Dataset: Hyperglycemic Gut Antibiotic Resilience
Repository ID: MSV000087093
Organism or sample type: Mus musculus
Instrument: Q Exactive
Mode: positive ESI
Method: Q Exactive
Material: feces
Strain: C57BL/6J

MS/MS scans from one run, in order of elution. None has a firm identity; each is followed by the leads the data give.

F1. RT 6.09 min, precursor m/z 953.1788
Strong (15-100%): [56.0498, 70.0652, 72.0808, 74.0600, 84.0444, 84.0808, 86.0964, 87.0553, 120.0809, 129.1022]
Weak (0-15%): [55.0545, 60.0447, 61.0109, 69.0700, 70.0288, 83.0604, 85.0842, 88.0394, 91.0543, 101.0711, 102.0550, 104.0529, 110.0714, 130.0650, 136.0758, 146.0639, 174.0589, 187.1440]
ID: Low-mass fragments fit 110.0714 C5H8N3+, 102.0550 C4H8NO2+, 101.0711 C4H9N2O+, 87.0553 C3H7N2O+, 86.0964 C5H12N+, 84.0808 C5H10N+, 84.0444 C4H6NO+, 74.0600 C3H8NO+, 72.0808 C4H10N+, 70.0652 C4H8N+, 69.0700 C5H9+, 60.0447 C2H6NO+, 56.0498 C3H6N+. Commonly read as 86.0964 (leucine or isoleucine immonium), 84.0808 (lysine or pipecolate immonium), 84.0444 (glutamate or glutamine fragment), though other structures fit. No formula scored well. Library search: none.

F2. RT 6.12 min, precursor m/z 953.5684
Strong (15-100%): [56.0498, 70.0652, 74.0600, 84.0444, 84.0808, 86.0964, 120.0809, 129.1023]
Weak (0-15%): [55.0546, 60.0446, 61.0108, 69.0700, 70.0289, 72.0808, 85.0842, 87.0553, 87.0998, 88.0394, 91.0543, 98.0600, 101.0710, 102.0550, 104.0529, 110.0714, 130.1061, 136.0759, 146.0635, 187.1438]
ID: Low-mass fragments fit 102.0550 C4H8NO2+, 101.0710 C4H9N2O+, 91.0543 C7H7+, 87.0553 C3H7N2O+, 86.0964 C5H12N+, 84.0808 C5H10N+, 84.0444 C4H6NO+, 74.0600 C3H8NO+, 72.0808 C4H10N+, 70.0652 C4H8N+, 69.0700 C5H9+, 60.0446 C2H6NO+, 56.0498 C3H6N+. Commonly read as 86.0964 (leucine or isoleucine immonium), 84.0808 (lysine or pipecolate immonium), 84.0444 (glutamate or glutamine fragment), though other structures fit. No formula scored well. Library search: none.

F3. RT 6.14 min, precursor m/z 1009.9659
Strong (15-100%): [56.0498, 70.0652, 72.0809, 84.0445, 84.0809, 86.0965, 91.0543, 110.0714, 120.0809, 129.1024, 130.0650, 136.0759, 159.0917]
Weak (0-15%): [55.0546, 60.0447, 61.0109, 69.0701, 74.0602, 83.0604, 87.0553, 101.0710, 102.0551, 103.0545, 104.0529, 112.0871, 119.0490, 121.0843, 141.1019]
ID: Low-mass fragments fit 159.0917 C10H11N2+, 130.0650 C9H8N+, 103.0545 C8H7+, 102.0551 C4H8NO2+, 101.0710 C4H9N2O+, 91.0543 C7H7+, 87.0553 C3H7N2O+, 86.0965 C5H12N+, 84.0809 C5H10N+, 84.0445 C4H6NO+, 83.0604 C4H7N2+, 74.0602 C3H8NO+, 72.0809 C4H10N+, 70.0652 C4H8N+, 69.0701 C5H9+, 60.0447 C2H6NO+, 56.0498 C3H6N+, 55.0546 C4H7+. Commonly read as 159.0917 (tryptophan immonium), 130.0650 (indole methylene), 91.0543 (benzyl or tropylium), though other structures fit. No formula scored well. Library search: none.

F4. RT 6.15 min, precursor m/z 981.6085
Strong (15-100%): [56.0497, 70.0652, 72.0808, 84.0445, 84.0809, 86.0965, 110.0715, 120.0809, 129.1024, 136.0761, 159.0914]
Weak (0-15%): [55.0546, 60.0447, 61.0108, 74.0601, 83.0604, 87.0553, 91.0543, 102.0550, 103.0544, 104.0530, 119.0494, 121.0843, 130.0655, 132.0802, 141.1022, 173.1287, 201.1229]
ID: Ion formula probably C54H90N2NaO8S2+. Another ion of the same compound would help confirm this. Confidence 0.66.
Annotated peaks: m/z 55.0546 C4H7+; m/z 56.0497 C3H6N+; m/z 60.0447 C2H6NO+; m/z 61.0108 C2H5S+; m/z 70.0652 C4H8N+; m/z 72.0808 C4H10N+; m/z 74.0601 C3H8NO+; m/z 83.0604 C4H7N2+; m/z 84.0445 C4H6NO+; m/z 84.0809 C5H10N+; m/z 86.0965 C5H12N+; m/z 87.0553 C3H7N2O+; m/z 91.0543 C7H7+; m/z 102.0550 C4H8NO2+; m/z 103.0544 C8H7+; m/z 104.0530 C4H10NS+; m/z 119.0494 C8H7O+; m/z 130.0655 C9H8N+; m/z 132.0802 C9H10N+; m/z 141.1022 C7H13N2O+; m/z 159.0914 C10H11N2+; m/z 173.1287 C8H17N2O2+; m/z 201.1229 C9H17N2O3+

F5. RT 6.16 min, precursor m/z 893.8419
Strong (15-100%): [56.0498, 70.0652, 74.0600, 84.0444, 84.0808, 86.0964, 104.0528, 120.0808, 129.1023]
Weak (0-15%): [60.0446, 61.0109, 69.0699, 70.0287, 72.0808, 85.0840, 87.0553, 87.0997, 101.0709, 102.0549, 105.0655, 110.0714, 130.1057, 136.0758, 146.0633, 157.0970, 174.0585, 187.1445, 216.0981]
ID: Low-mass fragments fit 110.0714 C5H8N3+, 102.0549 C4H8NO2+, 101.0709 C4H9N2O+, 87.0553 C3H7N2O+, 86.0964 C5H12N+, 84.0808 C5H10N+, 84.0444 C4H6NO+, 74.0600 C3H8NO+, 72.0808 C4H10N+, 70.0652 C4H8N+, 70.0287 C3H4NO+, 69.0699 C5H9+, 60.0446 C2H6NO+, 56.0498 C3H6N+. Commonly read as 86.0964 (leucine or isoleucine immonium), 84.0808 (lysine or pipecolate immonium), 84.0444 (glutamate or glutamine fragment), though other structures fit. No formula scored well. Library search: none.

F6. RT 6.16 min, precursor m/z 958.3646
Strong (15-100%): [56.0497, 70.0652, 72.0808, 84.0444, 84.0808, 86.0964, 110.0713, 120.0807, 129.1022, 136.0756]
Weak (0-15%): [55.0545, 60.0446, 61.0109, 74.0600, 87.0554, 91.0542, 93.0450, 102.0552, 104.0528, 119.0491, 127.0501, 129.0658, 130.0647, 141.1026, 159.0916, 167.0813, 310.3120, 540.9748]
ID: Low-mass fragments fit 159.0916 C10H11N2+, 141.1026 C7H13N2O+, 130.0647 C9H8N+, 129.0658 C5H9N2O2+, 127.0501 C5H7N2O2+, 110.0713 C5H8N3+, 102.0552 C4H8NO2+, 93.0450 C5H5N2+, 91.0542 C7H7+, 87.0554 C3H7N2O+, 86.0964 C5H12N+, 84.0808 C5H10N+, 84.0444 C4H6NO+, 74.0600 C3H8NO+, 72.0808 C4H10N+, 70.0652 C4H8N+, 60.0446 C2H6NO+, 56.0497 C3H6N+, 55.0545 C4H7+. Commonly read as 110.0713 (histidine immonium), 86.0964 (leucine or isoleucine immonium), 84.0808 (lysine or pipecolate immonium), though other structures fit. No formula scored well. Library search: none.

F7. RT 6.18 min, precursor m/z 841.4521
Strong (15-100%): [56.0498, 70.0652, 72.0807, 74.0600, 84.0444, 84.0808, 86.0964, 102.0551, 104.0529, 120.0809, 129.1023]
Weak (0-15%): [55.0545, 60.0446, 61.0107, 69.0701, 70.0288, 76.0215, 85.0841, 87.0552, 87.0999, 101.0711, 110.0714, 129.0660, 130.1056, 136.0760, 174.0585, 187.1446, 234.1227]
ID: Low-mass fragments fit 110.0714 C5H8N3+, 102.0551 C4H8NO2+, 101.0711 C4H9N2O+, 87.0552 C3H7N2O+, 86.0964 C5H12N+, 84.0808 C5H10N+, 84.0444 C4H6NO+, 74.0600 C3H8NO+, 72.0807 C4H10N+, 70.0652 C4H8N+, 70.0288 C3H4NO+, 69.0701 C5H9+, 60.0446 C2H6NO+, 56.0498 C3H6N+, 55.0545 C4H7+. Commonly read as 86.0964 (leucine or isoleucine immonium), 84.0808 (lysine or pipecolate immonium), 84.0444 (glutamate or glutamine fragment), though other structures fit. No formula scored well. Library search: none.

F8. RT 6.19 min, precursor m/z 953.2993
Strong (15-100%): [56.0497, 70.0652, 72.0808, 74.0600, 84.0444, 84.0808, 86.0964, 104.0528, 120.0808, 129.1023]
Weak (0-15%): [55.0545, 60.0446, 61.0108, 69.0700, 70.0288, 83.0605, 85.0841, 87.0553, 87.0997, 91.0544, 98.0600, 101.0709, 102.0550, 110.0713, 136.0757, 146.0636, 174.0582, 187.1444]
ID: Low-mass fragments fit 110.0713 C5H8N3+, 102.0550 C4H8NO2+, 101.0709 C4H9N2O+, 91.0544 C7H7+, 87.0553 C3H7N2O+, 86.0964 C5H12N+, 84.0808 C5H10N+, 84.0444 C4H6NO+, 74.0600 C3H8NO+, 72.0808 C4H10N+, 70.0652 C4H8N+, 70.0288 C3H4NO+, 69.0700 C5H9+, 60.0446 C2H6NO+, 56.0497 C3H6N+. Commonly read as 86.0964 (leucine or isoleucine immonium), 84.0808 (lysine or pipecolate immonium), 84.0444 (glutamate or glutamine fragment), though other structures fit. No formula scored well. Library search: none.

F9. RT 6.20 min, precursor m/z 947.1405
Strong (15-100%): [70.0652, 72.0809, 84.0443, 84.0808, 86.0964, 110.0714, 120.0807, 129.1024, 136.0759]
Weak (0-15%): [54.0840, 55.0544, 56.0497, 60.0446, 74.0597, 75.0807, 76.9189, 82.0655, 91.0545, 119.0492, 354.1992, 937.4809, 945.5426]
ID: Low-mass fragments fit 110.0714 C5H8N3+, 91.0545 C7H7+, 86.0964 C5H12N+, 84.0808 C5H10N+, 84.0443 C4H6NO+, 74.0597 C3H8NO+, 72.0809 C4H10N+, 70.0652 C4H8N+, 56.0497 C3H6N+, 55.0544 C4H7+. Commonly read as 110.0714 (histidine immonium), 86.0964 (leucine or isoleucine immonium), 84.0808 (lysine or pipecolate immonium), though other structures fit. No formula scored well. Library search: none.

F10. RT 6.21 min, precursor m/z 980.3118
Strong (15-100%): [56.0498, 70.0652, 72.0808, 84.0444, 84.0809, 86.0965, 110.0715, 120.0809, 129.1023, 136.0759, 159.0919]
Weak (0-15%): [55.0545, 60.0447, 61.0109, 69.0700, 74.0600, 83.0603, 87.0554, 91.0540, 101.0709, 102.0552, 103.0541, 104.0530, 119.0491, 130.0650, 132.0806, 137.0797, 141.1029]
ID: Low-mass fragments fit 159.0919 C10H11N2+, 141.1029 C7H13N2O+, 132.0806 C9H10N+, 130.0650 C9H8N+, 102.0552 C4H8NO2+, 101.0709 C4H9N2O+, 91.0540 C7H7+, 87.0554 C3H7N2O+, 86.0965 C5H12N+, 84.0809 C5H10N+, 84.0444 C4H6NO+, 83.0603 C4H7N2+, 74.0600 C3H8NO+, 72.0808 C4H10N+, 70.0652 C4H8N+, 69.0700 C5H9+, 60.0447 C2H6NO+, 56.0498 C3H6N+, 55.0545 C4H7+. Commonly read as 159.0919 (tryptophan immonium), 86.0965 (leucine or isoleucine immonium), 84.0809 (lysine or pipecolate immonium), though other structures fit. No formula scored well. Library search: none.

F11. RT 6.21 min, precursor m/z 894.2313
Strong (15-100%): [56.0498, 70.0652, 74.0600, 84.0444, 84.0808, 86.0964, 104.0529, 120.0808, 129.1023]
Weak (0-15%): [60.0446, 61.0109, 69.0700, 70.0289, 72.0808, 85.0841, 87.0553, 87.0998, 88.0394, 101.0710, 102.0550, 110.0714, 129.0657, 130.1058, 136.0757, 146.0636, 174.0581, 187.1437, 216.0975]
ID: Low-mass fragments fit 110.0714 C5H8N3+, 102.0550 C4H8NO2+, 101.0710 C4H9N2O+, 87.0553 C3H7N2O+, 86.0964 C5H12N+, 84.0808 C5H10N+, 84.0444 C4H6NO+, 74.0600 C3H8NO+, 72.0808 C4H10N+, 70.0652 C4H8N+, 69.0700 C5H9+, 60.0446 C2H6NO+, 56.0498 C3H6N+. Commonly read as 86.0964 (leucine or isoleucine immonium), 84.0808 (lysine or pipecolate immonium), 84.0444 (glutamate or glutamine fragment), though other structures fit. No formula scored well. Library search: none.

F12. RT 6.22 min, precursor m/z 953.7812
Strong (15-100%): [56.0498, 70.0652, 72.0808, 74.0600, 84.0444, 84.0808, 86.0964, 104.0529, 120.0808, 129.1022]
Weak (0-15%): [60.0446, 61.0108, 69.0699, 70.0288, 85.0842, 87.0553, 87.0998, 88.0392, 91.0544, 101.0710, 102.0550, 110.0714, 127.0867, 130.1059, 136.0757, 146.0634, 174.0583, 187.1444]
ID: Low-mass fragments fit 110.0714 C5H8N3+, 102.0550 C4H8NO2+, 101.0710 C4H9N2O+, 91.0544 C7H7+, 87.0553 C3H7N2O+, 86.0964 C5H12N+, 84.0808 C5H10N+, 84.0444 C4H6NO+, 74.0600 C3H8NO+, 72.0808 C4H10N+, 70.0652 C4H8N+, 69.0699 C5H9+, 60.0446 C2H6NO+, 56.0498 C3H6N+. Commonly read as 86.0964 (leucine or isoleucine immonium), 84.0808 (lysine or pipecolate immonium), 84.0444 (glutamate or glutamine fragment), though other structures fit. No formula scored well. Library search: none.

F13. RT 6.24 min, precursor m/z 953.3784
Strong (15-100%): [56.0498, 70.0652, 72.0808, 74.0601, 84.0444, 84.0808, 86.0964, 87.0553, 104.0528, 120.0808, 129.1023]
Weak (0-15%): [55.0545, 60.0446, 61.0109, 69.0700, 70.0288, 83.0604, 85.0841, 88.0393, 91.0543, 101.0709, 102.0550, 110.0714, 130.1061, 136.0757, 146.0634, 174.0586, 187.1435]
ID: Low-mass fragments fit 110.0714 C5H8N3+, 102.0550 C4H8NO2+, 101.0709 C4H9N2O+, 91.0543 C7H7+, 87.0553 C3H7N2O+, 86.0964 C5H12N+, 84.0808 C5H10N+, 84.0444 C4H6NO+, 74.0601 C3H8NO+, 72.0808 C4H10N+, 70.0652 C4H8N+, 70.0288 C3H4NO+, 69.0700 C5H9+, 60.0446 C2H6NO+, 56.0498 C3H6N+. Commonly read as 86.0964 (leucine or isoleucine immonium), 84.0808 (lysine or pipecolate immonium), 84.0444 (glutamate or glutamine fragment), though other structures fit. No formula scored well. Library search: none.

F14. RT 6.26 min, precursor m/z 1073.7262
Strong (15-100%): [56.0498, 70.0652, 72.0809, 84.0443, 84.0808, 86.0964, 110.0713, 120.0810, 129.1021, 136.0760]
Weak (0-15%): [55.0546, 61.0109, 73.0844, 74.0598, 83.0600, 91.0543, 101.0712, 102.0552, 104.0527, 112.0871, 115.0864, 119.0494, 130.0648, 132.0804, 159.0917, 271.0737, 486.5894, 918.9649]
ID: Low-mass fragments fit 159.0917 C10H11N2+, 132.0804 C9H10N+, 130.0648 C9H8N+, 115.0864 C5H11N2O+, 110.0713 C5H8N3+, 102.0552 C4H8NO2+, 101.0712 C4H9N2O+, 91.0543 C7H7+, 86.0964 C5H12N+, 84.0808 C5H10N+, 84.0443 C4H6NO+, 83.0600 C4H7N2+, 74.0598 C3H8NO+, 72.0809 C4H10N+, 70.0652 C4H8N+, 56.0498 C3H6N+, 55.0546 C4H7+. Commonly read as 110.0713 (histidine immonium), 86.0964 (leucine or isoleucine immonium), 84.0808 (lysine or pipecolate immonium), though other structures fit. No formula scored well. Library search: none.

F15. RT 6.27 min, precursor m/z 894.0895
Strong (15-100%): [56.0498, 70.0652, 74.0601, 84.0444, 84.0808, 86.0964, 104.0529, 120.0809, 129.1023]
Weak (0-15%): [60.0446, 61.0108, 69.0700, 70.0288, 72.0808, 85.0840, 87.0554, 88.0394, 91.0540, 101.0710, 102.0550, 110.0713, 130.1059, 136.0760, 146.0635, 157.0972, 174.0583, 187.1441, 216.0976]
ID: Low-mass fragments fit 110.0713 C5H8N3+, 102.0550 C4H8NO2+, 101.0710 C4H9N2O+, 87.0554 C3H7N2O+, 86.0964 C5H12N+, 84.0808 C5H10N+, 84.0444 C4H6NO+, 74.0601 C3H8NO+, 72.0808 C4H10N+, 70.0652 C4H8N+, 70.0288 C3H4NO+, 69.0700 C5H9+, 60.0446 C2H6NO+, 56.0498 C3H6N+. Commonly read as 86.0964 (leucine or isoleucine immonium), 84.0808 (lysine or pipecolate immonium), 84.0444 (glutamate or glutamine fragment), though other structures fit. No formula scored well. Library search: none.

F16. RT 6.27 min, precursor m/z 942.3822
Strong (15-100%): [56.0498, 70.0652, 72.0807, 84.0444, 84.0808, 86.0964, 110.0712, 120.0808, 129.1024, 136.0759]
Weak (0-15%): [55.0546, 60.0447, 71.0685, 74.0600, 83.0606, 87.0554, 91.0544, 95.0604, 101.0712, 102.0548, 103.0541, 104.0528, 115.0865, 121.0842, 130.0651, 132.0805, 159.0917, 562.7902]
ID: Low-mass fragments fit 132.0805 C9H10N+, 130.0651 C9H8N+, 115.0865 C5H11N2O+, 110.0712 C5H8N3+, 102.0548 C4H8NO2+, 91.0544 C7H7+, 87.0554 C3H7N2O+, 86.0964 C5H12N+, 84.0808 C5H10N+, 84.0444 C4H6NO+, 83.0606 C4H7N2+, 74.0600 C3H8NO+, 72.0807 C4H10N+, 70.0652 C4H8N+, 60.0447 C2H6NO+, 56.0498 C3H6N+, 55.0546 C4H7+. Commonly read as 110.0712 (histidine immonium), 86.0964 (leucine or isoleucine immonium), 84.0808 (lysine or pipecolate immonium), though other structures fit. No formula scored well. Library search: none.

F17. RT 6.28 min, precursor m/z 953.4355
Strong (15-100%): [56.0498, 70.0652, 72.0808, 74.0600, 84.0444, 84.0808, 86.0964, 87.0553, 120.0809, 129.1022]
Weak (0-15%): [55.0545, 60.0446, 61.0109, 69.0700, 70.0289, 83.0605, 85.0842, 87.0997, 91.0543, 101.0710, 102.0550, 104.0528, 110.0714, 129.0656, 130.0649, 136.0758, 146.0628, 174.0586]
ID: Low-mass fragments fit 102.0550 C4H8NO2+, 101.0710 C4H9N2O+, 87.0553 C3H7N2O+, 86.0964 C5H12N+, 84.0808 C5H10N+, 84.0444 C4H6NO+, 74.0600 C3H8NO+, 72.0808 C4H10N+, 70.0652 C4H8N+, 70.0289 C3H4NO+, 69.0700 C5H9+, 60.0446 C2H6NO+, 56.0498 C3H6N+. Commonly read as 86.0964 (leucine or isoleucine immonium), 84.0808 (lysine or pipecolate immonium), 84.0444 (glutamate or glutamine fragment), though other structures fit. No formula scored well. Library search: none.

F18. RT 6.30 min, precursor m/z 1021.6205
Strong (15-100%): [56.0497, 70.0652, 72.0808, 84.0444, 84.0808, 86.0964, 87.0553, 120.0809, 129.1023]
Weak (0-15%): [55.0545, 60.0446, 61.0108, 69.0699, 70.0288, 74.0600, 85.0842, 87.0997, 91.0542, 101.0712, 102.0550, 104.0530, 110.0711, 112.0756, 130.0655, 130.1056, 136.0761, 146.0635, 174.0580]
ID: Low-mass fragments fit 110.0711 C5H8N3+, 102.0550 C4H8NO2+, 101.0712 C4H9N2O+, 87.0553 C3H7N2O+, 86.0964 C5H12N+, 84.0808 C5H10N+, 84.0444 C4H6NO+, 74.0600 C3H8NO+, 72.0808 C4H10N+, 70.0652 C4H8N+, 60.0446 C2H6NO+, 56.0497 C3H6N+. Commonly read as 86.0964 (leucine or isoleucine immonium), 84.0808 (lysine or pipecolate immonium), 84.0444 (glutamate or glutamine fragment), though other structures fit. No formula scored well. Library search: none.

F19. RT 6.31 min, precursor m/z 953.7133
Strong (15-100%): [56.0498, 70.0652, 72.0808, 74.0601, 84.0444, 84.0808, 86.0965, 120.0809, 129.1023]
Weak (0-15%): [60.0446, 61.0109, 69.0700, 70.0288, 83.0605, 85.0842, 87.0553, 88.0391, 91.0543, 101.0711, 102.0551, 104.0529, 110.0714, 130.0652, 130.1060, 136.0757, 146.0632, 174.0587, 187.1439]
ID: Low-mass fragments fit 102.0551 C4H8NO2+, 101.0711 C4H9N2O+, 91.0543 C7H7+, 87.0553 C3H7N2O+, 86.0965 C5H12N+, 84.0808 C5H10N+, 84.0444 C4H6NO+, 74.0601 C3H8NO+, 72.0808 C4H10N+, 70.0652 C4H8N+, 70.0288 C3H4NO+, 69.0700 C5H9+, 60.0446 C2H6NO+, 56.0498 C3H6N+. Commonly read as 86.0965 (leucine or isoleucine immonium), 84.0808 (lysine or pipecolate immonium), 84.0444 (glutamate or glutamine fragment), though other structures fit. No formula scored well. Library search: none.
